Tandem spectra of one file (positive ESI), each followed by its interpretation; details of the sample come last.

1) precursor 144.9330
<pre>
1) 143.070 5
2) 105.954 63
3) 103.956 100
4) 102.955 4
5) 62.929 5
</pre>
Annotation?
Likely inorganic or metal-containing ion. RT = 5.0 min

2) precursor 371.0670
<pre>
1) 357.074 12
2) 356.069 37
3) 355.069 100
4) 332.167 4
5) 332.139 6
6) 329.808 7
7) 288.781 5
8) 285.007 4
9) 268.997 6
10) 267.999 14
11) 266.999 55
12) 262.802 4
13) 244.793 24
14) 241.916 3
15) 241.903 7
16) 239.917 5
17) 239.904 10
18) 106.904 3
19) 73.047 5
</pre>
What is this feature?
Likely siloxane background ion. RT = 4.9 min

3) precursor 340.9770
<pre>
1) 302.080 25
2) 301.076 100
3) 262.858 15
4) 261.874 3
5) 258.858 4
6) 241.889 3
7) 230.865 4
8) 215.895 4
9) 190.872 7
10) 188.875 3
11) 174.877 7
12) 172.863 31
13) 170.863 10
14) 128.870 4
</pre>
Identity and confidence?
Likely inorganic or metal-containing ion. RT = 5.0 min

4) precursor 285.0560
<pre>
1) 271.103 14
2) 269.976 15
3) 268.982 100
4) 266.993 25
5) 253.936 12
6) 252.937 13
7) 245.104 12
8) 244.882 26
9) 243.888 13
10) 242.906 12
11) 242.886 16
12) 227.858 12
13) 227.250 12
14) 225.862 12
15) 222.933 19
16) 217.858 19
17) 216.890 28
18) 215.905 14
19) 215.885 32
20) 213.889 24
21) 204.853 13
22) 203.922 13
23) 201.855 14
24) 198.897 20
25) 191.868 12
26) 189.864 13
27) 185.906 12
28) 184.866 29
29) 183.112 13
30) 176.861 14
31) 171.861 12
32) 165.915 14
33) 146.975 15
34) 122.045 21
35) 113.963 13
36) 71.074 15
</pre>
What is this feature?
Likely inorganic or metal-containing ion. RT = 4.9 min

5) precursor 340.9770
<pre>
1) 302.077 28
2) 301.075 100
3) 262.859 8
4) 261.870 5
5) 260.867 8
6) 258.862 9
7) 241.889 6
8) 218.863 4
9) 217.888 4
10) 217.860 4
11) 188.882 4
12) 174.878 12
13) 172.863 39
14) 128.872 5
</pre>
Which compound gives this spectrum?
Likely inorganic or metal-containing ion. RT = 5.0 min

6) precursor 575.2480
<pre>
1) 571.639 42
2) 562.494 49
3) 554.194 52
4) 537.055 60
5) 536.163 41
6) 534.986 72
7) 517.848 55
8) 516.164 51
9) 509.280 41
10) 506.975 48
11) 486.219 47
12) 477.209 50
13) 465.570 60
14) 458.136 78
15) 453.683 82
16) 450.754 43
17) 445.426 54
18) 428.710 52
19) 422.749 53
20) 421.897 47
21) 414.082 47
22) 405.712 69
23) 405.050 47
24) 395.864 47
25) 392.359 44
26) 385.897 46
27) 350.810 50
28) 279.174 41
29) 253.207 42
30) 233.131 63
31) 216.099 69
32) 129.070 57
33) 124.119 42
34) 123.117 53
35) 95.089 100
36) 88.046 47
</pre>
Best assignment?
Ion formula probably C28H40NaO11+. RT = 5.1 min

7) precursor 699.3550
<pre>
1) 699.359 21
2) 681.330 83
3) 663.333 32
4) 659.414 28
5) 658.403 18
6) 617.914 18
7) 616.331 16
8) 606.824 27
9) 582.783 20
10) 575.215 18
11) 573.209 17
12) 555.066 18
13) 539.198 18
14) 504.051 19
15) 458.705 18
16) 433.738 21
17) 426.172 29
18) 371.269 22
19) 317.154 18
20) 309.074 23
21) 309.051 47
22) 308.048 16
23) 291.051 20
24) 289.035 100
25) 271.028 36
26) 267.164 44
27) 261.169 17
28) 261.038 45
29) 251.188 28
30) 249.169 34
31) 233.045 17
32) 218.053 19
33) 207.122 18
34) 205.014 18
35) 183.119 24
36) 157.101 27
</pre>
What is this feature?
Losses from the precursor: 2 H2O to 663.333. No formula scored well. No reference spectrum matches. RT = 5.0 min

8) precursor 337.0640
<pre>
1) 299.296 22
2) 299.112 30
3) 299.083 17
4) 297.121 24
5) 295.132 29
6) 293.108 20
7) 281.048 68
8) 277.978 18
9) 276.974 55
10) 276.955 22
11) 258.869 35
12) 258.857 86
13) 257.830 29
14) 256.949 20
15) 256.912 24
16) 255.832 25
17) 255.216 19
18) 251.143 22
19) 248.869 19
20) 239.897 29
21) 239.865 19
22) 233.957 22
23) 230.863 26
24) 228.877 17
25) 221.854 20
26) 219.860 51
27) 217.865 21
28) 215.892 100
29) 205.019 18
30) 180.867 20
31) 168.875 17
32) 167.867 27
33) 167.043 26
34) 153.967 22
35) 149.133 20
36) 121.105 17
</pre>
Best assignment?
Likely inorganic or metal-containing ion. RT = 4.9 min

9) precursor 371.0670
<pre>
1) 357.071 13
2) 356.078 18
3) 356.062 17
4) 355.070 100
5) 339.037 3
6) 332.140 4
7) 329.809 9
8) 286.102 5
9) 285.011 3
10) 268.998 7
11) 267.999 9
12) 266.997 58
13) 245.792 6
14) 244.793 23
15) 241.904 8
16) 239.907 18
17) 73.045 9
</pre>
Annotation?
Likely siloxane background ion. RT = 4.9 min

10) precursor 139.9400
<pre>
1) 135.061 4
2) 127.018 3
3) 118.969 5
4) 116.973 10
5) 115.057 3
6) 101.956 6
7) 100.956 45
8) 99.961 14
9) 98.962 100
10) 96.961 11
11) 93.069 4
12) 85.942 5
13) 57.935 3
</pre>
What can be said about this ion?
Likely inorganic or metal-containing ion. RT = 5.1 min

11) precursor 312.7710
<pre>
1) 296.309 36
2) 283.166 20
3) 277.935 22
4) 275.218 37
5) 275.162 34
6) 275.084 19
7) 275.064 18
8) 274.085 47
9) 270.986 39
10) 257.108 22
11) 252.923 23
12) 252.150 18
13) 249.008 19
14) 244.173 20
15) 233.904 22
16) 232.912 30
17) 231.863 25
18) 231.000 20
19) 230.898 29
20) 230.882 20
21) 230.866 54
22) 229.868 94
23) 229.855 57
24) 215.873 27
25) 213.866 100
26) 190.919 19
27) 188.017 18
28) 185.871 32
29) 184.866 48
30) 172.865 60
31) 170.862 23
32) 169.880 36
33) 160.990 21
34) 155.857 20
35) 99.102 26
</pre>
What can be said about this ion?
Likely inorganic or metal-containing ion. RT = 5.0 min

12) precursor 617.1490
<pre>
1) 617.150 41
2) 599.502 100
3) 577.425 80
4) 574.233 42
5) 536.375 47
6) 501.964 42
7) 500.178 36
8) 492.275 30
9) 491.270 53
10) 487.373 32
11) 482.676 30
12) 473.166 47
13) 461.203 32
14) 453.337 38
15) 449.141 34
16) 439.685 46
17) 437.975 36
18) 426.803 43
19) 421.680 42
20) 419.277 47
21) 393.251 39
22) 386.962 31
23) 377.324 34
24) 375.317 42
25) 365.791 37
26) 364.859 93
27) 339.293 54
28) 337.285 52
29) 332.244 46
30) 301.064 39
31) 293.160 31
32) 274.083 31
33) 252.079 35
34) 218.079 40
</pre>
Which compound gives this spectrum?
Ion formula probably C27H30NaO15+. RT = 4.9 min

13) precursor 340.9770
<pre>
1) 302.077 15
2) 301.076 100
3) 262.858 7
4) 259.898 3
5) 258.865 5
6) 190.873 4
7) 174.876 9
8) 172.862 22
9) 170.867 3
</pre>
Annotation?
Likely inorganic or metal-containing ion. RT = 5.0 min

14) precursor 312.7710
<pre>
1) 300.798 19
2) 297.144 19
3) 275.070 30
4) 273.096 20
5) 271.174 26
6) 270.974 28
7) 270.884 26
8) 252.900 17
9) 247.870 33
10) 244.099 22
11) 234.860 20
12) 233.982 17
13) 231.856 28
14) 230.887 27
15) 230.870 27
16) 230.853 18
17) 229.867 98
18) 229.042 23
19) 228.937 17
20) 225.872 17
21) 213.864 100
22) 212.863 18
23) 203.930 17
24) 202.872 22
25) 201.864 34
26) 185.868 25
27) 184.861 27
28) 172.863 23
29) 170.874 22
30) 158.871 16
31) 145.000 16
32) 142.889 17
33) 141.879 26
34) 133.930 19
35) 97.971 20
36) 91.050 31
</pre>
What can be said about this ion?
Likely inorganic or metal-containing ion. RT = 5.0 min

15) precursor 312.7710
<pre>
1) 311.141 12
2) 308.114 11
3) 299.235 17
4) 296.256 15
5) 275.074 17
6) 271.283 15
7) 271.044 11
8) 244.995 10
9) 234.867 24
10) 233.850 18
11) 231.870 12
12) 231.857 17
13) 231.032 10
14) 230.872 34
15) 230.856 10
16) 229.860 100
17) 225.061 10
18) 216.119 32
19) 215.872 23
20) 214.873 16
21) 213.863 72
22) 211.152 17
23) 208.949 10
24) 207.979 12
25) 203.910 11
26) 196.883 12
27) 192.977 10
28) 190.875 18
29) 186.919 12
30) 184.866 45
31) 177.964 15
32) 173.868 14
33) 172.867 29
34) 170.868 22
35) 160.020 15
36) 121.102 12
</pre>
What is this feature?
Likely inorganic or metal-containing ion. RT = 5.0 min

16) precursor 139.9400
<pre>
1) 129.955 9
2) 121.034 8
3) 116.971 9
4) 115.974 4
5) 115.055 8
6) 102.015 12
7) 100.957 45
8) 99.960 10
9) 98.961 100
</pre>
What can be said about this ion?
Likely inorganic or metal-containing ion. RT = 5.0 min

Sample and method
Mass spectrometer: Xevo TQ MS
Study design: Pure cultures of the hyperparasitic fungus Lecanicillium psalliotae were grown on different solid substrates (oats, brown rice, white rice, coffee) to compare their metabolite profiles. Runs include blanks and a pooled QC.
Run type: blank
Data set: L psaliote H35 pure compared on three substrates
Tags: Hyperparasite fungi
